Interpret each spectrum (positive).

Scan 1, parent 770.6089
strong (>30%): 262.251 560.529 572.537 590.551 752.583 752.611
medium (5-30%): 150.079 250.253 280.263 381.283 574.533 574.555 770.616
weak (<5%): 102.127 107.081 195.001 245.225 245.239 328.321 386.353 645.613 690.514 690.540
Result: Tentative composition C44H84NO9+. This scan alone may not settle the call. RT 11.5 min.
Peak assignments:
245.225 C18H29+
250.253 C17H32N+
280.263 C18H34NO+
381.283 C19H41O7+
560.529 C33H70NO5+
574.555 C38H72NO2+
590.551 C38H72NO3+
752.583 C44H80O9+•
752.611 C44H82NO8+ loss of H2O
770.616 precursor

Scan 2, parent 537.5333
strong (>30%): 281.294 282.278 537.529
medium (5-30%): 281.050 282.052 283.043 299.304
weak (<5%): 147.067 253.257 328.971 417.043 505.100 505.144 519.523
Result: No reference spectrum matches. Formula candidates: C34H69N2O2+ (score 0.58, explains 64%). If right, neutral C34H68N2O2, [M+H]+. Assuming C34H69N2O2+: fragments: 519.523 C34H67N2O+, 299.304 C18H39N2O+, 282.278 C18H36NO+, 281.294 C18H37N2+. RT 11.5 min.

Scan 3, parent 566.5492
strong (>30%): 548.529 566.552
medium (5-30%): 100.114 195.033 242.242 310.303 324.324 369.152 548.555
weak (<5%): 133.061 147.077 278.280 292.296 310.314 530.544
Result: The ion is C36H72NO3+. This scan alone may not settle the call. Some main peaks are unassigned, so the spectrum may be mixed. RT 11.5 min.

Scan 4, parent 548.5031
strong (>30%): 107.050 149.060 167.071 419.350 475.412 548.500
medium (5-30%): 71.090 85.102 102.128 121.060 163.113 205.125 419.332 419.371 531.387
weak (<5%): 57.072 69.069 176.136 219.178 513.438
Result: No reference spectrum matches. No confident formula. By mass alone: 163.113 C11H15O+, 107.050 C7H7O+, 102.128 C6H16N+, 85.102 C6H13+. RT 11.5 min.

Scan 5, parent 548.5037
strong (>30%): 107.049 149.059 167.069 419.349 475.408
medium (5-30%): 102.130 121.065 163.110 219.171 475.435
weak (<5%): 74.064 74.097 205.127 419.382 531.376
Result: The ion is C35H66NO3+. This scan alone may not settle the call. RT 11.6 min.

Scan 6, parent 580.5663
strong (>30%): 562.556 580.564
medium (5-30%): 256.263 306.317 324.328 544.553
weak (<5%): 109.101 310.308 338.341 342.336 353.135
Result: Tentatively the lipid Cer 37:1;O2 (C37H73NO3, [M+H]+). RT 11.6 min.
Peak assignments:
256.263 C16H34NO+
306.317 C21H40N+
324.328 C21H42NO+
342.336 C21H44NO2+
562.556 C37H72NO2+ loss of H2O
580.564 precursor

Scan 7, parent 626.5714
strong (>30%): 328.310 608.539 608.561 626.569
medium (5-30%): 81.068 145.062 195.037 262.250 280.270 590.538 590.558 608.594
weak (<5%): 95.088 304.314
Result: Tentative composition C38H76NO5+. This scan alone may not settle the call. RT 11.7 min.

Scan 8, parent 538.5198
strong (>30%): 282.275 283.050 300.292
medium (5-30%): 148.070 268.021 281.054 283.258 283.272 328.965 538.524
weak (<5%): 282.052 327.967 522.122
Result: The ion is C34H68NO3+. This scan alone may not settle the call. Some main peaks are unassigned, so the spectrum may be mixed. RT 11.7 min.

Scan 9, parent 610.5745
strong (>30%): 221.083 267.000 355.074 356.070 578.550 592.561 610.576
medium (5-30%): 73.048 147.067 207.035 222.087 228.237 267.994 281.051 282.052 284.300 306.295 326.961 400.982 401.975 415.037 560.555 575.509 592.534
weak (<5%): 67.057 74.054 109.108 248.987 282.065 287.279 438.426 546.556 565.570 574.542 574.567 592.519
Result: The ion is C38H76NO4+. This scan alone may not settle the call. RT 11.7 min.

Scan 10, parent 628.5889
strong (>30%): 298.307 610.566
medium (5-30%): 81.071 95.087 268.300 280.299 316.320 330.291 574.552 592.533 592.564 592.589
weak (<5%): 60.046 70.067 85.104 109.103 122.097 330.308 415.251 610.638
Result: The ion is C38H78NO5+. This scan alone may not settle the call. RT 11.8 min.

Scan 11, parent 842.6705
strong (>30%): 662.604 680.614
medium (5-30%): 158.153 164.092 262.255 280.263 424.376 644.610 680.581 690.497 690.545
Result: Tentatively the lipid HexCer 42:2;O4 (C48H91NO10, [M+H]+). RT 11.8 min.
Peak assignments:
158.153 C9H20NO+
164.092 C6H14NO4+
262.255 C18H32N+
280.263 C18H34NO+
662.604 C46H78O2+•
680.581 C41H78NO6+
680.614 C46H80O3+•

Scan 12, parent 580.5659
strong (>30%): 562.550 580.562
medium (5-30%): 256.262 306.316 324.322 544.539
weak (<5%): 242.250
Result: The ion is C37H74NO3+. This scan alone may not settle the call. RT 11.8 min.

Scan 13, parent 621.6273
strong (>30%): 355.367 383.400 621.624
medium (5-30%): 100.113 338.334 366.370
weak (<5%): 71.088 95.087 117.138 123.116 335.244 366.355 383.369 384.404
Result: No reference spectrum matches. Formula candidates: C40H81N2O2+ (score 0.29, explains 58%). By mass alone: 117.138 C6H17N2+, 100.113 C6H14N+. RT 11.8 min.

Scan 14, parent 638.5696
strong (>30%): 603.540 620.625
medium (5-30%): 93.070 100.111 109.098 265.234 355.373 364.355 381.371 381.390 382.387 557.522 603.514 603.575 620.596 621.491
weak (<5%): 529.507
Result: Tentative composition C39H76NO5+. Some main peaks are unassigned, so the spectrum may be mixed. RT 11.9 min.

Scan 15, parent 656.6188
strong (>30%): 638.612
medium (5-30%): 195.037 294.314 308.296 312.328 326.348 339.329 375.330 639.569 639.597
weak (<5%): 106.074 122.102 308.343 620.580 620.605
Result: Ion C40H82NO5+, likely [M+H]+ of C40H81NO5; structure open. Class: Sphingolipids. RT 11.9 min.
Peak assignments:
308.296 C20H38NO+
312.328 C20H42NO+
339.329 C22H43O2+
638.612 C40H80NO4+ loss of H2O
639.597 C40H79O5+ loss of NH3

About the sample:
Source given for the study: unidentified soil organisms
Mass spectrometer: TripleTOF 5600
Sample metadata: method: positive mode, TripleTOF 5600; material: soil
Data set: Nitrogen deposition soil samples
Tags: untargeted soil metabolomics
Accession: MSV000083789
